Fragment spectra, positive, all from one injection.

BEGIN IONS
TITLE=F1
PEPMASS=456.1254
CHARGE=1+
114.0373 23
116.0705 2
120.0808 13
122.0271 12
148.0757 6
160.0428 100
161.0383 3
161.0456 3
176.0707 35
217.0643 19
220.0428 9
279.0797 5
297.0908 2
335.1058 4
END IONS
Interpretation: Fragments: 176.0707 C10H10NO2+, 160.0428 C6H10NO2S+, 120.0808 C8H10N+, 114.0373 C5H8NS+. [M+H]+ of C19H25N3O6S2; a weak lead is benzylpenicilloyl-cysteine, CC1(C)SC(C(NC(=O)Cc2ccccc2)C(=O)NC(CS)C(=O)O)NC1C(=O)O or something close to it. Likely class: Carboxylic acids and derivatives. Confidence 0.61. Eluted at 187 s.
Structure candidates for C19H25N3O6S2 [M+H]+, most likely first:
benzylpenicilloyl-cysteine, CC1(C)SC(C(NC(=O)Cc2ccccc2)C(=O)NC(CS)C(=O)O)NC1C(=O)O: 0.61
something else: 0.39

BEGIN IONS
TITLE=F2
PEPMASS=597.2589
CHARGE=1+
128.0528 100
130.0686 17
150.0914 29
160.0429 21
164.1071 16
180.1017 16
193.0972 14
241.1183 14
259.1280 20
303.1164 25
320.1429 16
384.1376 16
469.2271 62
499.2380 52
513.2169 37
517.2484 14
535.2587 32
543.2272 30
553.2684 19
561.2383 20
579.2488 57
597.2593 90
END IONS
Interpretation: Neutral losses: H2O to 579.2488, 2 H2O to 561.2383, CO2 to 553.2684, 3 H2O to 543.2272. Low-mass fragments fit 164.1071 C10H14NO+, 150.0914 C9H12NO+. Eluted at 190 s.

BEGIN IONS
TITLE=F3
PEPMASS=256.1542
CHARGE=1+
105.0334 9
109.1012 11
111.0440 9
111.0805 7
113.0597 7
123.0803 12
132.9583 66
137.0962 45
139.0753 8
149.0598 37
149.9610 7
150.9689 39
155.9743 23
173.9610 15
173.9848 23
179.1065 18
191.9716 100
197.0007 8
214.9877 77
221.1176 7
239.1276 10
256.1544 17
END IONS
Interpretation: Ion formula probably C13H22NO4+. This spectrum alone may not be enough to confirm it. Much of the strong signal is not assigned to this ion. Eluted at 209 s.

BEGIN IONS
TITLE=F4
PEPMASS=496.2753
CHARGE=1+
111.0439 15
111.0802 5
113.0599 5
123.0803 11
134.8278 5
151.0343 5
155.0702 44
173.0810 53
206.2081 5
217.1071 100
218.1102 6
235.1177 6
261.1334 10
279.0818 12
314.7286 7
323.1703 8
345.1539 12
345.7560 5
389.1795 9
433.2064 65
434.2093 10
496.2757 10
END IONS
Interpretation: Assigned ions: 433.2064 C20H33O10+, 217.1071 C10H17O5+, 173.0810 C8H13O4+. Ion C22H42NO11+, likely [M+NH4]+ of C22H38O11; structure open. Confidence 0.80. Eluted at 230 s.

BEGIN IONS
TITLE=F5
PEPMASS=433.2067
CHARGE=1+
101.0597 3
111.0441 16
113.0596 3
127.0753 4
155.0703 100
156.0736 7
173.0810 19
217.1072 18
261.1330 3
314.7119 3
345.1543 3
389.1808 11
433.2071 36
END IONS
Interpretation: Assigned ions: 173.0810 C8H13O4+, 155.0703 C8H11O3+. [M+H]+ of C20H32O10; a weak lead is 1,4,7,14,17,20-hexaoxacyclohexacosane-8,13,21,26-tetrone, O=C1CCCCC(=O)OCCOCCOC(=O)CCCCC(=O)OCCOCCO1 or something close to it. Likely class: Carboxylic acids and derivatives. Confidence 0.52. Eluted at 231 s.
Structure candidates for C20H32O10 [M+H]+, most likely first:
1,4,7,14,17,20-hexaoxacyclohexacosane-8,13,21,26-tetrone, O=C1CCCCC(=O)OCCOCCOC(=O)CCCCC(=O)OCCOCCO1: 0.39
something else: 0.61

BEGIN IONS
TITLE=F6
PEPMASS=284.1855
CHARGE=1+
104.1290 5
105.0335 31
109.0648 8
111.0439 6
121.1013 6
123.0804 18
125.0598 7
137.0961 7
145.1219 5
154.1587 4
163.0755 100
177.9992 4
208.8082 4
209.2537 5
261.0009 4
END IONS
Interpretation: Fragment formulas: 123.0804 C8H11O+, 105.0335 C7H5O+. Ion formula probably C15H26NO4+. Much of the strong signal is not assigned to this ion. Eluted at 277 s.

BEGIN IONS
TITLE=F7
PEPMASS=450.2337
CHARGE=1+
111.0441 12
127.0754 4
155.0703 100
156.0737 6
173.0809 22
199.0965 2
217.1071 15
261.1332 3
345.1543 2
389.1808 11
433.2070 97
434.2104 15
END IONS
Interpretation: Main product ions: 433.2070 C20H33O10+, 155.0703 C8H11O3+. [M+NH4]+ of C20H32O10, probably 1,4,7,14,17,20-hexaoxacyclohexacosane-8,13,21,26-tetrone, O=C1CCCCC(=O)OCCOCCOC(=O)CCCCC(=O)OCCOCCO1. Likely class: Carboxylic acids and derivatives. Confidence 0.74. Eluted at 285 s.
Structure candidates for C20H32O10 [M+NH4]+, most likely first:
1,4,7,14,17,20-hexaoxacyclohexacosane-8,13,21,26-tetrone, O=C1CCCCC(=O)OCCOCCOC(=O)CCCCC(=O)OCCOCCO1: 0.74
something else: 0.26

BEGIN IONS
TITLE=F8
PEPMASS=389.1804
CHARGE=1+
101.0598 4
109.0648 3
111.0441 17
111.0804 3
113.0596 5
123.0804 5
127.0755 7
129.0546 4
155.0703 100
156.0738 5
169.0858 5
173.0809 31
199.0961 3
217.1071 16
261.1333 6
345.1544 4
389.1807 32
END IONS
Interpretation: Fragment formulas: 173.0809 C8H13O4+, 155.0703 C8H11O3+, 111.0441 C6H7O2+. Tentatively 1,4,7,14,17-pentaoxacyclotricosane-8,13,18,23-tetrone, O=C1CCCCC(=O)OCCOC(=O)CCCCC(=O)OCCOCCO1 (C18H28O9, [M+H]+). Confidence 0.63. Eluted at 286 s.
Structure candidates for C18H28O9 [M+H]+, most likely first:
1,4,7,14,17-pentaoxacyclotricosane-8,13,18,23-tetrone, O=C1CCCCC(=O)OCCOC(=O)CCCCC(=O)OCCOCCO1: 0.63
something else: 0.37

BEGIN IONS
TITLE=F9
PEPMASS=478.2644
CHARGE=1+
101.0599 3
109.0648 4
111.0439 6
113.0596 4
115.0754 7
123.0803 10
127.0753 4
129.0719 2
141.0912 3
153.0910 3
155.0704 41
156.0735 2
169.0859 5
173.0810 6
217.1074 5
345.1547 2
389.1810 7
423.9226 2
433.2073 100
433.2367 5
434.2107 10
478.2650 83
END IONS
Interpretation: Formula candidates: C22H40NO10+, score 0.77. If C22H40NO10+: assigned ions: 433.2073 C20H33O10+, 155.0704 C8H11O3+, 123.0803 C8H11O+, 115.0754 C6H11O2+. Neutral losses: C2H7N to 433.2073. Eluted at 290 s.

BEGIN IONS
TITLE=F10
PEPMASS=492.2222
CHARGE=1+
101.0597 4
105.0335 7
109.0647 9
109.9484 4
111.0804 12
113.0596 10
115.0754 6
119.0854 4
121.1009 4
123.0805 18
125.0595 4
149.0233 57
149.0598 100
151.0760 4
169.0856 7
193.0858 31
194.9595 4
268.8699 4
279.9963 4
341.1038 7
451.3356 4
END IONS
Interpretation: Formula candidates: C25H34NO9+, score 0.74. If right, neutral C25H30O9, [M+NH4]+. Low-mass fragments fit 123.0805 C8H11O+, 113.0596 C6H9O2+, 111.0804 C7H11O+. Eluted at 335 s.

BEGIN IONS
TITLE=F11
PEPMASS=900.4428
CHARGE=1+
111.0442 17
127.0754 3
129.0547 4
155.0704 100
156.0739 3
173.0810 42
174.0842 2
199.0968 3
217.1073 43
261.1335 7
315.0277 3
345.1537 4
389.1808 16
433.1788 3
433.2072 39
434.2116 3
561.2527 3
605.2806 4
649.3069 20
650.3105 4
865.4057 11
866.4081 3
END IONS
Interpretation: Fragment formulas: 217.1073 C10H17O5+, 155.0704 C8H11O3+. Ion C40H70NO21+, likely [M+NH4]+ of C40H66O21; structure open. Confidence 0.84. Eluted at 343 s.

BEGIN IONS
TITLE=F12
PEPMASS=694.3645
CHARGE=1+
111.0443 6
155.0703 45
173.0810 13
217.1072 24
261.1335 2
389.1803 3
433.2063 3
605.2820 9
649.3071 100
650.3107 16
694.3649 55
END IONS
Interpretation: Formula candidates: C32H56NO15+, score 0.66. If C32H56NO15+: main product ions: 649.3071 C30H49O15+, 155.0703 C8H11O3+. Neutral losses: C2H7N to 649.3071. Eluted at 356 s.

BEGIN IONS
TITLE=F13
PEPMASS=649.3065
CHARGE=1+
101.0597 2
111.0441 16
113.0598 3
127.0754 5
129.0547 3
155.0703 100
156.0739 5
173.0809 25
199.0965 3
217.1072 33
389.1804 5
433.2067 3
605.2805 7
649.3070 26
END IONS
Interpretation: Fragments: 217.1072 C10H17O5+, 173.0809 C8H13O4+, 155.0703 C8H11O3+, 111.0441 C6H7O2+. Ion formula probably C30H49O15+. Confidence 0.66. Eluted at 356 s.
Structure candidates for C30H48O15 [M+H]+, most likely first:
O=C1CCCCC(=O)OCCOCCOC(=O)CCCCC(=O)OCCOCCOC(=O)CCCCC(=O)OCCOCCO1 (in silico): 0.22
something else: 0.78

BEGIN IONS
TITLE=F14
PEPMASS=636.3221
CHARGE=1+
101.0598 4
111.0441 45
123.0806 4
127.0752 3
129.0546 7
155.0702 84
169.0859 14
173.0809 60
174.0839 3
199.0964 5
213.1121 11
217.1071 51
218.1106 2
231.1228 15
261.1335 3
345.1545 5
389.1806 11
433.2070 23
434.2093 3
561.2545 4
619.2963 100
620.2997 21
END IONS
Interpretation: Assigned ions: 619.2963 C29H47O14+, 433.2070 C20H33O10+, 217.1071 C10H17O5+, 173.0809 C8H13O4+, 155.0702 C8H11O3+, 111.0441 C6H7O2+. Ion formula probably C29H50NO14+. Confidence 0.74. Eluted at 378 s.

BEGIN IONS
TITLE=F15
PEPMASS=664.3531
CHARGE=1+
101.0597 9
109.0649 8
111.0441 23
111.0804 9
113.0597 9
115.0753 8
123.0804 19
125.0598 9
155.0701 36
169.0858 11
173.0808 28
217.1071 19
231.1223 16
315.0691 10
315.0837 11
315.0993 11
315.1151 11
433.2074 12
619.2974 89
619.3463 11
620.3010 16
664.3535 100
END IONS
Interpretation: Main product ions: 619.2974 C29H47O14+, 155.0701 C8H11O3+. Ion formula probably C31H54NO14+. Confidence 0.52. Eluted at 379 s.

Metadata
Organism or sample type: Mus musculus
Acquired on: Q Exactive
Extract: methanol-water (1:1), C18 fractions
Method: Q Exactive, C18 reverse phase, ESI positive, data-dependent MS/MS
Material: primary neuronal culture
Data set: Mice neuronal culture C18-collected fractions
